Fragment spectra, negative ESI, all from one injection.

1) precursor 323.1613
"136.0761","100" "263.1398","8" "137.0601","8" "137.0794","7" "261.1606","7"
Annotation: Ion C16H23N2O5-, likely [M-H]- of C16H24N2O5; structure open. Estimated probability 0.80. CE 30.
Peak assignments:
m/z 263.1398 C14H19N2O3- loss of C2H4O2
m/z 261.1606 C15H21N2O2- loss of CH2O3
m/z 137.0601 C8H9O2-
m/z 136.0761 C8H10NO-

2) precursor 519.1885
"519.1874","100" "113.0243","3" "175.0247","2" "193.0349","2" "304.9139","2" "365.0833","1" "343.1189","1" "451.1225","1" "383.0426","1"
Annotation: Tentative composition C26H31O11-. Estimated probability 0.72. CE 15.
Peak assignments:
m/z 519.1874 C26H31O11- (precursor)
m/z 451.1225 C21H23O11- loss of C5H8
m/z 343.1189 C19H19O6-
m/z 193.0349 C6H9O7-
m/z 175.0247 C6H7O6-
m/z 113.0243 C5H5O3-

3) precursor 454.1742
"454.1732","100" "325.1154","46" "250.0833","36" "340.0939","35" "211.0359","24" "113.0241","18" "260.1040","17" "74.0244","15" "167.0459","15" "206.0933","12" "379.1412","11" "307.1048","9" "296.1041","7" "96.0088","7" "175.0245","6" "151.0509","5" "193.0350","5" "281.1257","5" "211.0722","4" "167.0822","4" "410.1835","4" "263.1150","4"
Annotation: Tentative composition C22H24N5O6-. Estimated probability 0.66. CE 25.
Peak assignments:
m/z 454.1732 C22H24N5O6- (precursor)
m/z 410.1835 C21H24N5O4- loss of CO2
m/z 379.1412 C20H19N4O4- loss of C2H5NO2
m/z 340.0939 C17H14N3O5-
m/z 325.1154 C13H17N4O6-
m/z 307.1048 C13H15N4O5-
m/z 296.1041 C16H14N3O3-
m/z 281.1257 C12H17N4O4-
m/z 263.1150 C12H15N4O3-
m/z 260.1040 C13H14N3O3-
m/z 250.0833 C11H12N3O4-
m/z 211.0722 C9H11N2O4-
m/z 211.0359 C8H7N2O5-
m/z 206.0933 C10H12N3O2-
m/z 175.0245 C6H7O6-
m/z 167.0822 C8H11N2O2-
m/z 167.0459 C7H7N2O3-
m/z 151.0509 C7H7N2O2-
m/z 113.0241 C5H5O3-
m/z 96.0088 C4H2NO2-
m/z 74.0244 C2H4NO2-

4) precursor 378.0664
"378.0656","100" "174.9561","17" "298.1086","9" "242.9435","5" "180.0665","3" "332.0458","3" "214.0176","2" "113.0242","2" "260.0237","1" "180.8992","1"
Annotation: Likely inorganic or metal-containing ion. Estimated probability 0.80. CE 20.

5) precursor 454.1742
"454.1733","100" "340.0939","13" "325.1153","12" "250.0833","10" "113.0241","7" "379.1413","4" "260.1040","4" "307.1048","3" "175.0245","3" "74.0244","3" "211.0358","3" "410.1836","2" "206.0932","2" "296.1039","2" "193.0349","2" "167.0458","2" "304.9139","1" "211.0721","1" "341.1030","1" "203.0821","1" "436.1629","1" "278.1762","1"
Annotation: Tentative composition C22H24N5O6-. Estimated probability 0.66. CE 20.
Peak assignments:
m/z 454.1733 C22H24N5O6- (precursor)
m/z 436.1629 C22H22N5O5- loss of H2O
m/z 410.1836 C21H24N5O4- loss of CO2
m/z 379.1413 C20H19N4O4- loss of C2H5NO2
m/z 340.0939 C17H14N3O5-
m/z 325.1153 C13H17N4O6-
m/z 307.1048 C13H15N4O5-
m/z 296.1039 C16H14N3O3-
m/z 260.1040 C13H14N3O3-
m/z 250.0833 C11H12N3O4-
m/z 211.0721 C9H11N2O4-
m/z 211.0358 C8H7N2O5-
m/z 206.0932 C10H12N3O2-
m/z 203.0821 C11H11N2O2-
m/z 175.0245 C6H7O6-
m/z 167.0458 C7H7N2O3-
m/z 113.0241 C5H5O3-
m/z 74.0244 C2H4NO2-

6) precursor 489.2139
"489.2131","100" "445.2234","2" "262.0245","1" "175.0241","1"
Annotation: Tentative composition C26H33O9-. Estimated probability 0.85. CE 10.
Chance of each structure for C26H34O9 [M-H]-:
deoxylimonoic acid D-ring-lactone, CC1=C2CC(=O)OC(c3ccoc3)C2(C)CCC1C1(CO)C(CC(=O)O)OC(C)(C)C1CC(=O)O: 0.26
COC1(C)OC(C)(C)C2CC(=O)C3(C)C(CCC4(C)C(C5=CC(O)OC5=O)OC(=O)C5OC543)C21C: 0.04
other: 0.70
Peak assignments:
m/z 489.2131 C26H33O9- (precursor)
m/z 445.2234 C25H33O7- loss of CO2
m/z 175.0241 C6H7O6-

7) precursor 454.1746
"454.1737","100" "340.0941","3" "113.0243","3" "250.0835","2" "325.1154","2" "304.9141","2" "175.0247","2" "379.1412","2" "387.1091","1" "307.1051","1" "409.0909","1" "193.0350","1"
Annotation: Tentative composition C22H24N5O6-. Estimated probability 0.66. CE 15.
Peak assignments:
m/z 454.1737 C22H24N5O6- (precursor)
m/z 387.1091 C21H15N4O4- loss of CH9NO2
m/z 379.1412 C20H19N4O4- loss of C2H5NO2
m/z 340.0941 C17H14N3O5-
m/z 325.1154 C13H17N4O6-
m/z 307.1051 C13H15N4O5-
m/z 250.0835 C11H12N3O4-
m/z 175.0247 C6H7O6-
m/z 113.0243 C5H5O3-

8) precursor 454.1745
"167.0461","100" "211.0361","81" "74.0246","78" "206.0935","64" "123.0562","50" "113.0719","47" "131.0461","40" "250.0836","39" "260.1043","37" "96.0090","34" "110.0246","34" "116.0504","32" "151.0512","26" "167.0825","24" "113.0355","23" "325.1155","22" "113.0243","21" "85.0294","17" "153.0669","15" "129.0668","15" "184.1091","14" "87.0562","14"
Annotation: Ion C22H24N5O6-, likely [M-H]- of C22H25N5O6; structure open. Estimated probability 0.83. CE 40.
Peak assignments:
m/z 325.1155 C13H17N4O6-
m/z 260.1043 C13H14N3O3-
m/z 250.0836 C11H12N3O4-
m/z 211.0361 C8H7N2O5-
m/z 206.0935 C10H12N3O2-
m/z 184.1091 C8H14N3O2-
m/z 167.0825 C8H11N2O2-
m/z 167.0461 C7H7N2O3-
m/z 153.0669 C7H9N2O2-
m/z 151.0512 C7H7N2O2-
m/z 131.0461 C4H7N2O3-
m/z 129.0668 C5H9N2O2-
m/z 123.0562 C6H7N2O-
m/z 116.0504 C8H6N-
m/z 113.0719 C5H9N2O-
m/z 113.0355 C4H5N2O2-
m/z 113.0243 C5H5O3-
m/z 110.0246 C5H4NO2-
m/z 96.0090 C4H2NO2-
m/z 87.0562 C3H7N2O-
m/z 85.0294 C4H5O2-
m/z 74.0246 C2H4NO2-

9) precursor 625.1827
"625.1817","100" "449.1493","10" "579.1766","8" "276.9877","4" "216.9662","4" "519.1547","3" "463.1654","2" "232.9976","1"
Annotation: Mass differences fit CH2O2 to 579.1766, C6H8O6 to 449.1493. Formula candidates: C28H34ClN2O12-, score 0.10. CE 10.

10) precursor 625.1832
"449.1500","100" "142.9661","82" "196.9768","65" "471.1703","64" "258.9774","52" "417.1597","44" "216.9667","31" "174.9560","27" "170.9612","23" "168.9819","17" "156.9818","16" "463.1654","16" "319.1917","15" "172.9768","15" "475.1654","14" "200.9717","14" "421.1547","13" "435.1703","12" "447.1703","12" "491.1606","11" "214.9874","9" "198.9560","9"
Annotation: Mass differences fit C6H8O6 to 449.1500. CE 40.

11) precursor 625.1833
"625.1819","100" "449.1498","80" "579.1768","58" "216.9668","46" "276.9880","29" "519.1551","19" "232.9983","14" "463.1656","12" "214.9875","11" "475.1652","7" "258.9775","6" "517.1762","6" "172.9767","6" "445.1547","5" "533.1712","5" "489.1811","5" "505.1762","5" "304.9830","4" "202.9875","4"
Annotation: Mass differences fit CH2O2 to 579.1768, C6H8O6 to 449.1498. CE 15.

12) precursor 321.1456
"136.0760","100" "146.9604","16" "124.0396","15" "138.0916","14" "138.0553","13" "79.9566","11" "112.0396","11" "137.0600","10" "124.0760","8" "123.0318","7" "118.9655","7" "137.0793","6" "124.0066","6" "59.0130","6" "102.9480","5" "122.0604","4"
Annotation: Ion C16H21N2O5-, likely [M-H]- of C16H22N2O5; structure open. Estimated probability 0.81. CE 50.
Peak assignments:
m/z 138.0916 C8H12NO-
m/z 138.0553 C7H8NO2-
m/z 137.0600 C8H9O2-
m/z 136.0760 C8H10NO-
m/z 124.0760 C7H10NO-
m/z 124.0396 C6H6NO2-
m/z 122.0604 C7H8NO-
m/z 112.0396 C5H6NO2-
m/z 59.0130 C2H3O2-

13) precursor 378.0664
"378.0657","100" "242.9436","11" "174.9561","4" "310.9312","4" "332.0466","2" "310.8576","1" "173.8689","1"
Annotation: Likely inorganic or metal-containing ion. Estimated probability 0.80. CE 10.

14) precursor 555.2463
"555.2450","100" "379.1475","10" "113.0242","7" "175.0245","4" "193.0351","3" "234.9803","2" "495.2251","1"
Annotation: Tentative composition C27H39O12-. Estimated probability 0.65. CE 25.
Peak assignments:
m/z 555.2450 C27H39O12- (precursor)
m/z 495.2251 C25H35O10- loss of C2H4O2
m/z 193.0351 C6H9O7-
m/z 175.0245 C6H7O6-
m/z 113.0242 C5H5O3-

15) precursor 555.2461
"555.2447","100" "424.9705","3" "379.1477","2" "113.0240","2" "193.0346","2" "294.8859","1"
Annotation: Composition C27H39O12-; not identified further. This scan alone may not settle the call. CE 20.

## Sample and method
Source given for the study: Homo sapiens
Dataset: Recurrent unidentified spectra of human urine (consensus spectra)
